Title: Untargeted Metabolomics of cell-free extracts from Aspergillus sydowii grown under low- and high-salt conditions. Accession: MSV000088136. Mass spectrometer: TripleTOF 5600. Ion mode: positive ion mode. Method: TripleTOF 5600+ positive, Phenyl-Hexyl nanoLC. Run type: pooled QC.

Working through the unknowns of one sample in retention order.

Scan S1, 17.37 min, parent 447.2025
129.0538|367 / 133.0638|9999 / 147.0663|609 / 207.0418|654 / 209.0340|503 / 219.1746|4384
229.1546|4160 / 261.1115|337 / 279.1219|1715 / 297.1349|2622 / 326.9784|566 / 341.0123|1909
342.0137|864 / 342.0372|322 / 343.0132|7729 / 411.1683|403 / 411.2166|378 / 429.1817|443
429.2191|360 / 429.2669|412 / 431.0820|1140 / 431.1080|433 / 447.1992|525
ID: Ion formula probably C24H31O8+.
Peak formulas, by exact mass: 133.0638 C9H9O+; 147.0663 C6H11O4+; 219.1746 C15H23O+; 279.1219 C15H19O5+; 297.1349 C15H21O6+; 447.1992 C24H31O8+ (precursor)

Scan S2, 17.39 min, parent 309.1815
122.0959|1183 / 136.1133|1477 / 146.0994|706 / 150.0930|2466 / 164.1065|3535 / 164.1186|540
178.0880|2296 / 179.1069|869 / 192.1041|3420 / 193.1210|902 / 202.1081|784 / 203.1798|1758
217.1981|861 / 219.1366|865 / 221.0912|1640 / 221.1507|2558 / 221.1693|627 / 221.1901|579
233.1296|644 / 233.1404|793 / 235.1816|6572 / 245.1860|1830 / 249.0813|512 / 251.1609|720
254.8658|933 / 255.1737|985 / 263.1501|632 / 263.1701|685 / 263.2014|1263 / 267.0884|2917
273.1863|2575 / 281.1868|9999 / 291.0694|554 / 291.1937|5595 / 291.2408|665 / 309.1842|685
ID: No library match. Formula: undetermined. Mass differences fit CO to 281.1868, C2H2O3 to 235.1816. Small ions: 136.1133 C9H14N+.

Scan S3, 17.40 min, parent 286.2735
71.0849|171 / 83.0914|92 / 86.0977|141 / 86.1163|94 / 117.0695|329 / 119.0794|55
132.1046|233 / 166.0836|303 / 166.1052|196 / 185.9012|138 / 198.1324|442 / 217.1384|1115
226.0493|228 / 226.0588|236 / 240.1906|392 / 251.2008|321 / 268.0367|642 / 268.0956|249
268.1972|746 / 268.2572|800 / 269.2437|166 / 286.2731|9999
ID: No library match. Formula: undetermined. Small ions: 86.0977 C5H12N+, 71.0849 C5H11+.

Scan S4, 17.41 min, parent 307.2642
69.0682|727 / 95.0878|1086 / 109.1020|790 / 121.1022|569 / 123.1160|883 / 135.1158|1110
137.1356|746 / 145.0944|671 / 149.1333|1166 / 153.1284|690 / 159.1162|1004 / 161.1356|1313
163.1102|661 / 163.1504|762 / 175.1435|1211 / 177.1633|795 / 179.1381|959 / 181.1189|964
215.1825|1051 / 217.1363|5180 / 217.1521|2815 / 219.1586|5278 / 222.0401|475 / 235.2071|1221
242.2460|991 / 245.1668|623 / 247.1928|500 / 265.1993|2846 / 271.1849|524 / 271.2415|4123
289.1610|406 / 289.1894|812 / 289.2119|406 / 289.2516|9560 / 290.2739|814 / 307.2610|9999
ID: Ion formula probably C20H35O2+.

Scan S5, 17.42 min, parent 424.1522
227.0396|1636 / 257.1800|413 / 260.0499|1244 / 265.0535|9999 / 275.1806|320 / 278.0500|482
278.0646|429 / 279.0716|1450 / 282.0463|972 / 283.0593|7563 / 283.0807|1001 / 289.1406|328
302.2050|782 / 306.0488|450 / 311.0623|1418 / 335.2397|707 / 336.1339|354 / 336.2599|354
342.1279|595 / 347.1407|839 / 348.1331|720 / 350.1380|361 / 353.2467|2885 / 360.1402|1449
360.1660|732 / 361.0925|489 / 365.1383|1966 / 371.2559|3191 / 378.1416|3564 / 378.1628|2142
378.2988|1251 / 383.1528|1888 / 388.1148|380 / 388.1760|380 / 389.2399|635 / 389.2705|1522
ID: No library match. Tentative formulas, best first: C19H26N3O6S+ (76% of fragment height). Mass differences fit CH2O2 + H2O to 360.1402.

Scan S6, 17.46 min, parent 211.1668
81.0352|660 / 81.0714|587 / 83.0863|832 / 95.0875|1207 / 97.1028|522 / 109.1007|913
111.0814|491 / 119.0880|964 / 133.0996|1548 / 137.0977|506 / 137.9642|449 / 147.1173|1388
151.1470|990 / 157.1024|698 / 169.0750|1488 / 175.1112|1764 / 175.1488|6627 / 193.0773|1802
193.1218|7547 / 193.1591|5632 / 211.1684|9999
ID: Ion formula probably C13H23O2+.
Peak formulas, by exact mass: 81.0352 C5H5O+; 81.0714 C6H9+; 83.0863 C6H11+; 97.1028 C7H13+; 109.1007 C8H13+; 111.0814 C7H11O+; 137.0977 C9H13O+; 147.1173 C11H15+; 151.1470 C11H19+; 175.1488 C13H19+; 193.1591 C13H21O+; 211.1684 C13H23O2+ (precursor)

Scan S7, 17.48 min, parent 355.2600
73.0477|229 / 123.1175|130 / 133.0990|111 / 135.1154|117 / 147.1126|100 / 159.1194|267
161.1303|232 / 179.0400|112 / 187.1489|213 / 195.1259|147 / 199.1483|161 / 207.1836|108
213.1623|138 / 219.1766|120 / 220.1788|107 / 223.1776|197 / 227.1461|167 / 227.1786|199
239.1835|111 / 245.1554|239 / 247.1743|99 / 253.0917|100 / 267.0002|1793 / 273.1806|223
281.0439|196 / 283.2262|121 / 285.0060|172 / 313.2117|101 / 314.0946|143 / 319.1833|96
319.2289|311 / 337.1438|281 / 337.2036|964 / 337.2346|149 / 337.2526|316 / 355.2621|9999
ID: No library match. Formula: undetermined. Mass differences fit H2O to 337.2526. Small ions: 123.1175 C9H15+.

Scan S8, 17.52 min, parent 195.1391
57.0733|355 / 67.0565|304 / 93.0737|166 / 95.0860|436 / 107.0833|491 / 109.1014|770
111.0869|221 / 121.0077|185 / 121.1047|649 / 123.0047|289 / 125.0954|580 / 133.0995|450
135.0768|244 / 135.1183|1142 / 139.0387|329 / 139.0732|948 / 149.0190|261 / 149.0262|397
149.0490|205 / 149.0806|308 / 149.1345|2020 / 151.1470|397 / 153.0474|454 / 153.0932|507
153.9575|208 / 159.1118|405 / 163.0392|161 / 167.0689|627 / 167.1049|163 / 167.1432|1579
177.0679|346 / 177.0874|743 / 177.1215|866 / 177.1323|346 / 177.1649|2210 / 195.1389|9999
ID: Composition C12H19O2+; not identified further. This scan alone may not settle the call.

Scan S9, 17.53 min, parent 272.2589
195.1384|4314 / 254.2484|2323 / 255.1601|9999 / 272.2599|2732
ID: Ion formula probably C16H34NO2+. Some main peaks are unassigned, so the spectrum may be mixed.

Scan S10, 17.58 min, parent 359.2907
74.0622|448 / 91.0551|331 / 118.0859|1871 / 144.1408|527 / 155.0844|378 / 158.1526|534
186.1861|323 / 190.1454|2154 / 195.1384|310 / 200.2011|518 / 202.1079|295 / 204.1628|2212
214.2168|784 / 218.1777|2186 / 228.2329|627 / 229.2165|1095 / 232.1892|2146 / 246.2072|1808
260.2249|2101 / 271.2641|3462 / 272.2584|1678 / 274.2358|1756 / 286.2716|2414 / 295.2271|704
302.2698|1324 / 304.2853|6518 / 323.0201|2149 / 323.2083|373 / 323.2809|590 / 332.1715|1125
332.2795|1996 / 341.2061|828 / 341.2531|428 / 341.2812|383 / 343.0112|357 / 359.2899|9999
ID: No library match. Formula: undetermined. Mass differences fit HCN to 332.2795. Small ions: 118.0859 C5H12NO2+, 91.0551 C7H7+.

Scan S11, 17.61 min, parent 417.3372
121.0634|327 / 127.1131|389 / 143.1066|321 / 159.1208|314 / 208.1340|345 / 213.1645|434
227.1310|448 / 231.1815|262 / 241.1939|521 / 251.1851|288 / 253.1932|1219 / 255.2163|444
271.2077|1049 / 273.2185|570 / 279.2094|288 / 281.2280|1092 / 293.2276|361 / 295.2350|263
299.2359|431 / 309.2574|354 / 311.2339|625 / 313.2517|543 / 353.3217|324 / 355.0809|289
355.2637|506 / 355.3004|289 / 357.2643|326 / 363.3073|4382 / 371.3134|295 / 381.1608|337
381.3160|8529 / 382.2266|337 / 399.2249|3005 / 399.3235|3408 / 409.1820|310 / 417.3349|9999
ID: Ion C27H45O3+, likely [M+H]+ of C27H44O3; structure open. Class: Steroids and steroid derivatives.
Peak formulas, by exact mass: 127.1131 C8H15O+; 213.1645 C16H21+; 241.1939 C18H25+; 271.2077 C19H27O+; 299.2359 C21H31O+; 313.2517 C22H33O+; 355.2637 C24H35O2+; 363.3073 C27H39+; 381.3160 C27H41O+; 399.3235 C27H43O2+; 417.3349 C27H45O3+ (precursor)

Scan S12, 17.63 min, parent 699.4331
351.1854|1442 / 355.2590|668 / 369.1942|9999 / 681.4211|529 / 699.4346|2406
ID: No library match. Tentative formulas, best first: C36H64N2O9P+ (100% of fragment height).

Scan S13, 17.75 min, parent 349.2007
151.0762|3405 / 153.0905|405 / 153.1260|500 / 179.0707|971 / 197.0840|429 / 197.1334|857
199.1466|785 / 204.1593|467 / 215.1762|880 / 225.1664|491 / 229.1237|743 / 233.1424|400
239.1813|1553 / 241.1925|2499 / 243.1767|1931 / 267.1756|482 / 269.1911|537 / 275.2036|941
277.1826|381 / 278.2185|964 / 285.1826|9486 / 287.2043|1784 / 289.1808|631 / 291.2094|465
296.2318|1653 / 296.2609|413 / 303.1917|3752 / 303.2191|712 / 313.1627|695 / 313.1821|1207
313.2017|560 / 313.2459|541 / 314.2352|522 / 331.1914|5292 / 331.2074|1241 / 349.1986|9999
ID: Ion C20H29O5+, likely [M+H]+ of C20H28O5; structure open.

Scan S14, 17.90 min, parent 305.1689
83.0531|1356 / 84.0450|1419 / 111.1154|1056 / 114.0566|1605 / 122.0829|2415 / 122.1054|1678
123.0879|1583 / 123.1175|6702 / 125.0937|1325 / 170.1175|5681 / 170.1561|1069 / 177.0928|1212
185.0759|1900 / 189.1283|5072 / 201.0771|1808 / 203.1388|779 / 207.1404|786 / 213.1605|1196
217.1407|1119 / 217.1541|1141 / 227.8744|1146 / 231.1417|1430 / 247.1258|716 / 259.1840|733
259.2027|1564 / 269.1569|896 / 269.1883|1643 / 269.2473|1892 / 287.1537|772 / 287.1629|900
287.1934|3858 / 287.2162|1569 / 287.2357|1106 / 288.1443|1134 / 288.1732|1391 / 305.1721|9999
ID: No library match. Tentative formulas, best first: C13H25N2O6+ (44% of fragment height). Top candidate: [M+H]+ of C13H24N2O6. Assuming C13H25N2O6+: fragments: 288.1443 C13H22NO6+, 287.1629 C13H23N2O5+, 217.1541 C10H21N2O3+, 213.1605 C11H21N2O2+, 203.1388 C9H19N2O3+, 201.0771 C9H13O5+, 185.0759 C4H13N2O6+, 177.0928 C11H13O2+, 170.1561 C10H20NO+, 170.1175 C9H16NO2+, 123.1175 C9H15+, 122.0829 C4H12NO3+, 114.0566 C5H8NO2+, 84.0450 C4H6NO+. Mass differences fit NH3 to 288.1443.

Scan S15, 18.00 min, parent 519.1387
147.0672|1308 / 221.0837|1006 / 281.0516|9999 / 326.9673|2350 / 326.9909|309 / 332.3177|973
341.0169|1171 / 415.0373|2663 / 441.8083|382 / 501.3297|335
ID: Likely siloxane background ion.

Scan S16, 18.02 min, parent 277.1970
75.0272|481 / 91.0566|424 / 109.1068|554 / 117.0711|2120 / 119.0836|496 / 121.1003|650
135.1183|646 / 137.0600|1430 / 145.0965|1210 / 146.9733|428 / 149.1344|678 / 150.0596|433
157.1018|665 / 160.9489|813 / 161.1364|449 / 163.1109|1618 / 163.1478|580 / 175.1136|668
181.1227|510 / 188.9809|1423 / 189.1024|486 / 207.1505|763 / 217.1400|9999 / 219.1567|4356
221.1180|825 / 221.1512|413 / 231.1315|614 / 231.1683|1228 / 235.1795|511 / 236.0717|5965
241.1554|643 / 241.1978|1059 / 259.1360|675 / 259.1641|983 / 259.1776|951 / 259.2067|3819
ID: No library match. Formula: undetermined. Small ions: 157.1018 C12H13+, 149.1344 C11H17+, 135.1183 C10H15+.
